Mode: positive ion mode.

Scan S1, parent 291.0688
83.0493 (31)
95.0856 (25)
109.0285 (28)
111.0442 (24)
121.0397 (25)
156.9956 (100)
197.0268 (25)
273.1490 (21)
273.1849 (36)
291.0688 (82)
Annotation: [M+H]+ of C15H14O4S; probably 4-((4-(Allyloxy)phenyl)sulfonyl)phenol, C=CCOc1ccc(S(=O)(=O)c2ccc(O)cc2)cc1 or a near isomer. Confidence 0.77. RT 8.5 min.
Structure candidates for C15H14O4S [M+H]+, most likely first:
4-((4-(Allyloxy)phenyl)sulfonyl)phenol, C=CCOc1ccc(S(=O)(=O)c2ccc(O)cc2)cc1, p=28%
4-(4-hydroxyphenyl)sulfonyl-2-prop-2-enylphenol, C=CCc1cc(S(=O)(=O)c2ccc(O)cc2)ccc1O, p=4%
4-(4-prop-1-en-2-yloxyphenyl)sulfonylphenol, C=C(C)Oc1ccc(S(=O)(=O)c2ccc(O)cc2)cc1, p=3%
not listed, p=65%
Annotated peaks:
83.0493 C5H7O+
95.0856 C7H11+
109.0285 C6H5O2+
111.0442 C6H7O2+
156.9956 C6H5O3S+
197.0268 C9H9O3S+
291.0688 C15H15O4S+ (precursor)

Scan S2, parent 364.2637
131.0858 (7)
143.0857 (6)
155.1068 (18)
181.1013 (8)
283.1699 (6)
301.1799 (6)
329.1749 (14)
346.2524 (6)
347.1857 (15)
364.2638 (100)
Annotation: Neutral losses: H2O to 346.2524. Small ions: 155.1068 C9H15O2+, 143.0857 C11H11+, 131.0858 C10H11+. Formula: undetermined. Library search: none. RT 8.4 min.

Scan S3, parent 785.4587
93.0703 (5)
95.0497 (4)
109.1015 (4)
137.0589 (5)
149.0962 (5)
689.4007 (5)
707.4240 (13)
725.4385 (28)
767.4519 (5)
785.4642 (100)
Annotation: Neutral losses: C2H4O2 to 725.4385. Small ions: 149.0962 C10H13O+, 109.1015 C8H13+, 95.0497 C6H7O+, 93.0703 C7H9+. Formula: undetermined. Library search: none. RT 8.5 min.

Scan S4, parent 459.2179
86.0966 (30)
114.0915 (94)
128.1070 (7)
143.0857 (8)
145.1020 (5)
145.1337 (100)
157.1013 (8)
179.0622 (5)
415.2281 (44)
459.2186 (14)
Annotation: Best ion formula, uncertain: C23H37Cl2N2O3+. Confidence 0.65. RT 8.5 min.
Annotated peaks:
86.0966 C5H12N+
114.0915 C6H12NO+
128.1070 C7H14NO+
143.0857 C11H11+
145.1020 C11H13+
145.1337 C7H17N2O+
157.1013 C12H13+
179.0622 C11H12Cl+
415.2281 C22H37Cl2N2O+
459.2186 C23H37Cl2N2O3+ (precursor)

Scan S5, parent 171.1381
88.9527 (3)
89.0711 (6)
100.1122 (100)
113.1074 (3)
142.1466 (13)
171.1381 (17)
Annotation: C10H19O2+; most likely C10H18O2 as [M+H]+. No structure assigned. Much of the strong signal is not assigned to this ion. RT 8.5 min.

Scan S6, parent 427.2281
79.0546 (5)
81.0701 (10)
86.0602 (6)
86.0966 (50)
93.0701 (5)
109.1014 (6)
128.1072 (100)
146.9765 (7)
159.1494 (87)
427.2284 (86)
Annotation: Small ions: 159.1494 C8H19N2O+, 128.1072 C7H14NO+, 109.1014 C8H13+, 86.0966 C5H12N+, 86.0602 C4H8NO+, 81.0701 C6H9+. Often a marker: 86.0966 (leucine or isoleucine immonium); isomers are possible. Candidate ion formulas, none certain: C23H37Cl2N2O+ 0.09. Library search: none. RT 8.5 min.

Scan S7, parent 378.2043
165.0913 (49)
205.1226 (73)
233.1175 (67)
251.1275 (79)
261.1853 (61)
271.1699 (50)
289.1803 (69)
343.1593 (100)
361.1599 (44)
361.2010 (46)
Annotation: Best ion formula, uncertain: C18H33ClNO5+. A better scan would help confirm this. Confidence 0.74. RT 8.5 min.
Annotated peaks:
165.0913 C10H13O2+
205.1226 C13H17O2+
261.1853 C17H25O2+

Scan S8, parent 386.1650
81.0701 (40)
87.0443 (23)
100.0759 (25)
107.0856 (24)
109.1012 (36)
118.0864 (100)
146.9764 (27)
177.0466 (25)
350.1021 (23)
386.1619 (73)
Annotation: Small ions: 118.0864 C5H12NO2+, 109.1012 C8H13+, 107.0856 C8H11+, 100.0759 C5H10NO+, 87.0443 C4H7O2+, 81.0701 C6H9+. Candidate ion formulas, none certain: C20H30Cl2NO2+ 0.18. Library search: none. RT 8.5 min.

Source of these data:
Source given for the study: Ocean Environmental Samples
MS platform: Q Exactive
Study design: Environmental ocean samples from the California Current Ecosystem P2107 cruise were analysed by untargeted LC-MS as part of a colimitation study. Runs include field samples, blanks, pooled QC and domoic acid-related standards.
Method: Q Exactive
Title: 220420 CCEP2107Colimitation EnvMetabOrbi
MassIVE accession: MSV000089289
